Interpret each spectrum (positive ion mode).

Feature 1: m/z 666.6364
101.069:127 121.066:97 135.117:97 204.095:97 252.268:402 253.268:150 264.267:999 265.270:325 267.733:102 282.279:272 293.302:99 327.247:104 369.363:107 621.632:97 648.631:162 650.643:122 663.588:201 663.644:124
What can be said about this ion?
Tentative composition C42H84NO4+. tR 10.3 min.

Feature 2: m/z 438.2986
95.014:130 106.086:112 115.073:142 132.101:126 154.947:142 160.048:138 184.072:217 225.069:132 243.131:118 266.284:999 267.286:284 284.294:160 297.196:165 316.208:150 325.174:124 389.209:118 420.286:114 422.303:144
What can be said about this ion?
Tentative composition C21H45NO6P+. tR 6.9 min.

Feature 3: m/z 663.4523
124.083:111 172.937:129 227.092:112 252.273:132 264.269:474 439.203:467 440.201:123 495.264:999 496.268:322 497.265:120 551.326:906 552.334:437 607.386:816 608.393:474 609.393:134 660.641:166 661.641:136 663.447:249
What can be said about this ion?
Tentatively Tris(2,4-di-tert-butylphenyl)phosphate, CC(C)(C)c1ccc(OP(=O)(Oc2ccc(C(C)(C)C)cc2C(C)(C)C)Oc2ccc(C(C)(C)C)cc2C(C)(C)C)c(C(C)(C)C)c1 (C42H63O4P, [M+H]+). tR 11.5 min.

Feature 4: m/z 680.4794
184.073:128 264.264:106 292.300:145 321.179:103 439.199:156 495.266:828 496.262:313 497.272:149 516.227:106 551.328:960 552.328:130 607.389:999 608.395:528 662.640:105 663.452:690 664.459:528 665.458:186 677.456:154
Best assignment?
Tentative composition C42H67NO4P+. tR 11.5 min.

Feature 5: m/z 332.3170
84.961:66 88.075:70[C4H10NO+] 93.069:54 102.092:160[C5H12NO+] 111.009:52 132.100:52 133.104:59 146.117:52 157.095:70 165.117:52 208.111:50 226.255:94 270.280:999[C17H36NO+ (C2H6O2 lost)] 271.280:201 276.072:52 288.296:54 314.303:94 332.317:472[C19H42NO3+ (precursor)]
Identity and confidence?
Tentative composition C19H42NO3+. tR 6.0 min.

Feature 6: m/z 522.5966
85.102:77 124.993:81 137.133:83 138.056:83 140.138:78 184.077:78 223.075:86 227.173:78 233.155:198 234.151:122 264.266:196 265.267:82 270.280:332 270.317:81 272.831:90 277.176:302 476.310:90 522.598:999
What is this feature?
Tentative composition C36H76N+. tR 8.2 min.

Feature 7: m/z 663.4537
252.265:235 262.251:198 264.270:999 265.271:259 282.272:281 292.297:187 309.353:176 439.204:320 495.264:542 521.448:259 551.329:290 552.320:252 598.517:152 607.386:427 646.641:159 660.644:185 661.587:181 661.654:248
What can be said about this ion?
C42H64O4P+; most likely C42H63O4P as [M+H]+. No structure assigned. Much of the strong signal is not assigned to this ion. tR 11.4 min.

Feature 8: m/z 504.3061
105.071:102 112.995:102 121.063:100[C6H10NaO+] 146.000:217[C4H5NO3P+] 165.088:152[C8H14NaO2+] 176.990:120 195.000:396 247.207:176[C17H27O+] 288.306:107 291.195:124 341.307:302[C21H41O3+] 359.203:134 381.297:460[C21H42NaO4+] 421.219:116 443.257:234 444.257:123 461.263:999[C21H43NaO7P+ (C2H5N lost)] 462.268:269
What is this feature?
Probably LPE 18:0, C23H48NO7P, as [M+Na]+. tR 7.4 min.

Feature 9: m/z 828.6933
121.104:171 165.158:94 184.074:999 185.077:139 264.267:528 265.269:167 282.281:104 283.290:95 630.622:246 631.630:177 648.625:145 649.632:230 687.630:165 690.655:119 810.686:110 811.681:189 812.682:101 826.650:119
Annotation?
Neutral losses: H2O to 810.686. tR 12.3 min.

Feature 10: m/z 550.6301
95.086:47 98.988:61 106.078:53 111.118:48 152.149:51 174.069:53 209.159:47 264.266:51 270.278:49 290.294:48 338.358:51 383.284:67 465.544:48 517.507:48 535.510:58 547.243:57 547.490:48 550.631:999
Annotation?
Tentative composition C38H80N+. A better scan would help confirm this. tR 11.6 min.

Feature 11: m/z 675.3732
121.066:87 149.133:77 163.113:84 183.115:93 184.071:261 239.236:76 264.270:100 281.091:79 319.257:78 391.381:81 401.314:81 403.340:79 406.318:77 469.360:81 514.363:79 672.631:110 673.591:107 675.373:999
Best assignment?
Fragments with one fitting formula: 149.133 C11H17+. tR 9.2 min.

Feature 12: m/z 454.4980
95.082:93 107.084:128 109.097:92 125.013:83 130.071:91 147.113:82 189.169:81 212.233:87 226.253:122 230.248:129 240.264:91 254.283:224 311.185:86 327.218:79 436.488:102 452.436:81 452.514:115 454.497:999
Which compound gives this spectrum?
Tentative composition C30H64NO+. tR 10.7 min.

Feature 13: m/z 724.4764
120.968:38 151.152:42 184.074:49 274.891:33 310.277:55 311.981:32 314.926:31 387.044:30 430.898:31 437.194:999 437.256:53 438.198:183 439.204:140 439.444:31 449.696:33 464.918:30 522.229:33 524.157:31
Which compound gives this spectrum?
Ranked ion formulas (unconfirmed): C36H71NO11P+ (63% of fragment height). tR 5.8 min.

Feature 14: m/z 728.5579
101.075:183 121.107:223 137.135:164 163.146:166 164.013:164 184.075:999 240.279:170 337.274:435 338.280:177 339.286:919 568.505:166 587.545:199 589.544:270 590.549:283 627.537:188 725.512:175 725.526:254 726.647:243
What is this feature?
Tentative composition C41H79NO7P+. tR 11.1 min.

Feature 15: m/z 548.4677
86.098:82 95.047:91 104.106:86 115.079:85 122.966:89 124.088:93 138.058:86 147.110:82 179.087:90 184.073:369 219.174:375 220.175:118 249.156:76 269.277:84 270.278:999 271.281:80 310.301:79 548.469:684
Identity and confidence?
Not annotated. tR 8.2 min.

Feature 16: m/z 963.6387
130.050:29 184.073:29 216.061:42 247.725:29 310.307:40 341.306:230[C21H41O3+] 342.312:85 342.367:30 378.357:33 421.266:32 464.312:193[C23H47NO6P+] 465.318:49 482.325:999 483.328:328 484.329:80 526.292:33 527.297:38 677.676:30
What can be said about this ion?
Tentative composition C46H97N2O14P2+. A better scan would help confirm this. tR 7.4 min.

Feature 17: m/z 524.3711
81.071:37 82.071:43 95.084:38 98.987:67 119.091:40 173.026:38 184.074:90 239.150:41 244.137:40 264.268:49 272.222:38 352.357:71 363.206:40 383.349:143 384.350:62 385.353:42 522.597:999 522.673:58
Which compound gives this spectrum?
Tentative composition C26H55NO7P+. Much of the strong signal is not assigned to this ion. tR 8.6 min.

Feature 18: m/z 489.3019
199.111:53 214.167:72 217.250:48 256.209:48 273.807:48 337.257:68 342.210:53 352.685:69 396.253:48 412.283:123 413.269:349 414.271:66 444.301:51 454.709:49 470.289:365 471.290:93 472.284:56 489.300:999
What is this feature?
Tentative composition C26H43NNaO6+. What was isolated is the M+1 isotope of that ion. tR 5.1 min.

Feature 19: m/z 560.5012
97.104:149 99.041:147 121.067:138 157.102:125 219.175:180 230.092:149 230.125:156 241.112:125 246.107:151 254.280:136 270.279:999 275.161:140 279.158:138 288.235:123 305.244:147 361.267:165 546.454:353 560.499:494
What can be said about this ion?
Tentative composition C34H67NNaO3+. This ion alone may not settle the call. tR 8.3 min.

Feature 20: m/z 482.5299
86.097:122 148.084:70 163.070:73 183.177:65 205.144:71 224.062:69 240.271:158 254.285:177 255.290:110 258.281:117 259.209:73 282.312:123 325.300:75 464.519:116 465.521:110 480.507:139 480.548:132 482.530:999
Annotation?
Ion formula C32H68NO+; adduct and structure open. A better scan would help confirm this. tR 11.8 min.

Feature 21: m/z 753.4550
151.142:65 168.065:61 235.966:74 333.330:64 337.272:57[C19H38NaO3+] 338.236:58 341.204:73 351.138:64 352.928:65 363.291:72[C23H39O3+] 395.181:59[C31H23+] 405.474:62 437.195:999[C24H30NaO6+] 438.198:325 438.270:73 439.148:58 439.202:128 531.229:63
What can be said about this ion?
Tentative composition C42H66NaO10+. A better scan would help confirm this. tR 6.1 min.

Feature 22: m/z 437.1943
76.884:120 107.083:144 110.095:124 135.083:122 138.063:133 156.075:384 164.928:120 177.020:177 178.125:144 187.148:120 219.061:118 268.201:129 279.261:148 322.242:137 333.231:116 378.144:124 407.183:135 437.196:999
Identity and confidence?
Tentative composition C24H30NaO6+. A better scan would help confirm this. tR 5.5 min.

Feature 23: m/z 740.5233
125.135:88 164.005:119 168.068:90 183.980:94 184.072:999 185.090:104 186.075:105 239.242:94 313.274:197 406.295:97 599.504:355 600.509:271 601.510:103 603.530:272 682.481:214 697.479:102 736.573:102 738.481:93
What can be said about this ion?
Ion formula C41H75NO8P+; adduct and structure open. tR 8.3 min.

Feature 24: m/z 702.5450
97.063:99 99.085:71 135.125:82 149.133:109[C11H17+] 184.073:999 184.139:74 278.285:78[C19H36N+] 279.267:133 325.277:194[C23H35N+•] 337.277:300[C24H35N+•] 339.290:929[C21H39O3+] 340.296:107 349.230:70 364.266:334[C25H34NO+] 561.529:77 563.499:109 564.507:74 702.537:72[C39H77NO7P+ (precursor)]
Best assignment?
Tentative composition C39H77NO7P+. Likely class: Glycerophospholipids. tR 10.7 min.

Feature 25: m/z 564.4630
88.075:116 99.043:49[C5H7O2+] 144.069:50 149.021:49 175.079:52 184.077:63 221.114:87 265.147:77 269.783:56 270.279:885[C17H36NO+] 271.284:155 286.307:88 321.206:284[C19H29O4+] 322.213:133[C19H30O4+•] 368.806:55 547.441:54 561.505:58 564.461:999[C34H62NO5+ (precursor)]
Annotation?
Tentative composition C34H62NO5+. tR 8.2 min.

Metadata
Organism: Homo sapiens sputum microbiota with fermented food microbes
MS platform: maXis
Treatment: co-culture with fermented food FF5
Material: cystic fibrosis sputum
Dataset: CF Sputum vs. Food
